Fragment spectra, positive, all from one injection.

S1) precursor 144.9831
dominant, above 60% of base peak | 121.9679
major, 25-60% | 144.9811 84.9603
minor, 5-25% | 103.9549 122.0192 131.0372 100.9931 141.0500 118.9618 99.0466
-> Reads as iron adduct ion (FeC3H7NO2+). This scan alone may not settle the call. Estimated probability 0.93. tR 3.7 min.

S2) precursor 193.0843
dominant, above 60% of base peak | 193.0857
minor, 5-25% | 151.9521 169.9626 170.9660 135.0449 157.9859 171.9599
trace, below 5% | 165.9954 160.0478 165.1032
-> Likely inorganic or metal-containing ion. This scan alone may not settle the call. Estimated probability 0.78. tR 3.8 min.

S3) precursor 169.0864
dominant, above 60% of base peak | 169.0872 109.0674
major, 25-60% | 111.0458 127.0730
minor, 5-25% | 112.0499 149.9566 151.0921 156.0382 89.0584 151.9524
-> Ion formula probably C9H13O3+. Much of the strong signal is not assigned to this ion. tR 3.8 min.

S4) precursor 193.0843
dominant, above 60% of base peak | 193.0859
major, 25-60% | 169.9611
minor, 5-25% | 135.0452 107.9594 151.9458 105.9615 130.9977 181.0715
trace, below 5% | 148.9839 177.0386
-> Likely inorganic or metal-containing ion. This scan alone may not settle the call. Estimated probability 0.78. tR 3.8 min.

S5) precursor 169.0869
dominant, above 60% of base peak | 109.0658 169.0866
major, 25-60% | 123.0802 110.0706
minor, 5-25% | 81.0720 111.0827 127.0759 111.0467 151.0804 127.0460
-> Composition C9H13O3+; not identified further. This scan alone may not settle the call. tR 3.8 min.

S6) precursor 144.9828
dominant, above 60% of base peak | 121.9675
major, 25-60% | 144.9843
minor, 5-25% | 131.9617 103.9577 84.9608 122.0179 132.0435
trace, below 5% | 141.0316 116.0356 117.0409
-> Reads as chromium adduct ion (CrC2H7NO3+). Estimated probability 0.86. tR 3.8 min.

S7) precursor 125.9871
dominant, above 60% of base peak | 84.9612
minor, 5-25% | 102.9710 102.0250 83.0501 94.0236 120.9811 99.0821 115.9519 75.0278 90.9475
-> Reads as calcium adduct ion (CaC3H4NO2+). Estimated probability 0.59. tR 3.8 min.

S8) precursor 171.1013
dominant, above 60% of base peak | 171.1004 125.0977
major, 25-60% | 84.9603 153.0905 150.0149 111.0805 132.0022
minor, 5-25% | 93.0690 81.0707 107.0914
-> Composition C9H15O3+; not identified further. tR 3.8 min.

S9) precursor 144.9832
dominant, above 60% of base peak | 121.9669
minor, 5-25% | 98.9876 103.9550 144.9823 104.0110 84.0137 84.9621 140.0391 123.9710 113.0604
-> Ion formula probably C5H2N2NaS+. Much of the strong signal is not assigned to this ion. tR 3.8 min.

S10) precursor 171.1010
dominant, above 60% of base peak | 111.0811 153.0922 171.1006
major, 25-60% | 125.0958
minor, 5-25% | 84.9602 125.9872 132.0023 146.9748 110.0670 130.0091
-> Likely formula C9H14O3 ([M+H]+, ion C9H15O3+). tR 3.8 min.

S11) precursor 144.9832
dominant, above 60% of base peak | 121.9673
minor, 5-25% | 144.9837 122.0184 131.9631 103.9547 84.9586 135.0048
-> Likely inorganic or metal-containing ion. Estimated probability 0.80. tR 3.8 min.

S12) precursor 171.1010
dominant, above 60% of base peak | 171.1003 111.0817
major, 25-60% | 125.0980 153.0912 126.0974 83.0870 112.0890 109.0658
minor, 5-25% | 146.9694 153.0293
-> Ion formula probably C9H15O3+. tR 3.8 min.

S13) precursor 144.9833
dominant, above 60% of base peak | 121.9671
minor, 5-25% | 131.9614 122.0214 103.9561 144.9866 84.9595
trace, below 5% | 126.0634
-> Likely inorganic or metal-containing ion. Estimated probability 0.80. tR 3.9 min.

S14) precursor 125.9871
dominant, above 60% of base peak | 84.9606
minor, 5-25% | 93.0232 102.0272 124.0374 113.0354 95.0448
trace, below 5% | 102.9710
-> Likely inorganic or metal-containing ion. This scan alone may not settle the call. Estimated probability 0.78. tR 3.9 min.

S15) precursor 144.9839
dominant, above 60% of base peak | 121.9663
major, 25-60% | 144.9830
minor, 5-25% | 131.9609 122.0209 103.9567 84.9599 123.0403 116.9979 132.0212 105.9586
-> Reads as chromium adduct ion (CrC2H7NO3+). Estimated probability 0.86. tR 3.9 min.

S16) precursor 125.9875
dominant, above 60% of base peak | 84.9610 [CH3Cl2+]
minor, 5-25% | 102.9762 102.9923 109.0600
-> Ion formula probably C3H6Cl2N+. Estimated probability 0.64. tR 3.9 min.

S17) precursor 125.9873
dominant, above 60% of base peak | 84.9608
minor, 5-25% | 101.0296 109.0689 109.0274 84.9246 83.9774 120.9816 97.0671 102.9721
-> Likely inorganic or metal-containing ion. This scan alone may not settle the call. Estimated probability 0.76. tR 3.9 min.

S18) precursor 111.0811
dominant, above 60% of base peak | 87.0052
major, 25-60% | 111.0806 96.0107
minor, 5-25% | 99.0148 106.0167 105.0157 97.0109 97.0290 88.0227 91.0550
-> Ion formula probably C7H11O+. May be an in-source fragment. Much of the strong signal is not assigned to this ion. tR 3.9 min.

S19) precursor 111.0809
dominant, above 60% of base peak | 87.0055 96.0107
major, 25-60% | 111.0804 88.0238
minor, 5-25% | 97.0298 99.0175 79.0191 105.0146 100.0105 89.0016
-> Ion formula probably C7H11O+. May be an in-source fragment. Much of the strong signal is not assigned to this ion. tR 3.9 min.

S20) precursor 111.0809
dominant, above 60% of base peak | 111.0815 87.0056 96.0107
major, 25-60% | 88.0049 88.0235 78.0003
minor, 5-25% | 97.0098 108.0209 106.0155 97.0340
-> Ion formula probably C7H11O+. May be an in-source fragment. Much of the strong signal is not assigned to this ion. tR 3.9 min.

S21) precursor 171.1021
dominant, above 60% of base peak | 125.0969 [C8H13O+]
major, 25-60% | 153.0917 [C9H13O2+]
minor, 5-25% | 171.0997 [C9H15O3+ precursor] 126.1030 111.0789 83.0868 150.0161 169.0192 106.9648 125.9849
-> Likely formula C9H14O3 ([M+H]+, ion C9H15O3+). Estimated probability 0.89. tR 4.0 min.
Possible structures for C9H14O3 [M+H]+ (probability): 3-Hexenyl pyruvate, CCC=CCCOC(=O)C(C)=O (11%) | something else (89%)

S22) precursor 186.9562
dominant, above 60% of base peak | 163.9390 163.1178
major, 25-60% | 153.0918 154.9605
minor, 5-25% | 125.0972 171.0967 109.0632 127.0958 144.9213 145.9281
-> Likely inorganic or metal-containing ion. This scan alone may not settle the call. Estimated probability 0.78. tR 4.0 min.

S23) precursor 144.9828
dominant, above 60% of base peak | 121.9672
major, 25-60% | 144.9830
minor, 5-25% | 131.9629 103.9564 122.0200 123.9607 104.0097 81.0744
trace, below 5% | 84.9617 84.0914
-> Reads as chromium adduct ion (CrC2H7NO3+). Estimated probability 0.86. tR 4.0 min.

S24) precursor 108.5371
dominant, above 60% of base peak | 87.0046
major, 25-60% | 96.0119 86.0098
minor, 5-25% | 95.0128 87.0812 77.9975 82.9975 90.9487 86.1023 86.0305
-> Not annotated. tR 4.1 min.

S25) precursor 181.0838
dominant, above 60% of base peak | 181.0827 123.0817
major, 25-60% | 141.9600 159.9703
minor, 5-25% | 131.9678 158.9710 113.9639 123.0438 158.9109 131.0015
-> Likely inorganic or metal-containing ion. This scan alone may not settle the call. Estimated probability 0.78. tR 4.1 min.

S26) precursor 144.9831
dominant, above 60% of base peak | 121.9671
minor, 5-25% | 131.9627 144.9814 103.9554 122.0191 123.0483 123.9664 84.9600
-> Reads as chromium adduct ion (CrC2H7NO3+). Estimated probability 0.86. tR 4.1 min.

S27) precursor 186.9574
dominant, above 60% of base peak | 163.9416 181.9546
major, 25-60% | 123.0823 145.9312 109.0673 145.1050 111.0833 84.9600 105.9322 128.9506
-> No annotation. tR 4.1 min.

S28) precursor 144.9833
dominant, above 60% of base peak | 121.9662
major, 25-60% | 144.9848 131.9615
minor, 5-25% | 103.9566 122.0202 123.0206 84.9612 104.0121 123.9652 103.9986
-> Reads as chromium adduct ion (CrC2H7NO3+). Estimated probability 0.86. tR 4.1 min.

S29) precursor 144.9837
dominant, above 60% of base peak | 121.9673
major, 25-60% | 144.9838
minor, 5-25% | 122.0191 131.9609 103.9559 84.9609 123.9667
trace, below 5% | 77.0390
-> Reads as chromium adduct ion (CrC2H7NO3+). Estimated probability 0.86. tR 4.2 min.

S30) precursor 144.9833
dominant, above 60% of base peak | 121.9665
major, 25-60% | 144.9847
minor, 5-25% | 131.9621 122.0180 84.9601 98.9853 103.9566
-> Likely inorganic or metal-containing ion. Estimated probability 0.80. tR 4.2 min.

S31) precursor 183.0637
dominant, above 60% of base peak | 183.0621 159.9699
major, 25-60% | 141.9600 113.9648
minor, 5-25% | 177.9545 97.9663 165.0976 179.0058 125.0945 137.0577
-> Likely inorganic or metal-containing ion. This scan alone may not settle the call. Estimated probability 0.78. tR 4.2 min.

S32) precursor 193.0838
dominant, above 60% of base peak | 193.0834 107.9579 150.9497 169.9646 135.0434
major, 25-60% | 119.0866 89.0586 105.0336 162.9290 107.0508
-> Likely inorganic or metal-containing ion. This scan alone may not settle the call. Estimated probability 0.77. tR 4.2 min.

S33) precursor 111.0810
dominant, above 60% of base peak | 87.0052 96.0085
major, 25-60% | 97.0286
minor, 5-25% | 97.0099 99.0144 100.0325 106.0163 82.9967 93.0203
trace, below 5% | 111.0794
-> Unassigned. tR 4.2 min.

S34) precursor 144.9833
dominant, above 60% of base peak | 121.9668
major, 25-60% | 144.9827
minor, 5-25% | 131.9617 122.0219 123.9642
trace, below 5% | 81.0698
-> Likely inorganic or metal-containing ion. This scan alone may not settle the call. Estimated probability 0.78. tR 4.2 min.

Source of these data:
MS platform: maXis 4G
Run type: blank
Project: Nobel twin study blood plasma
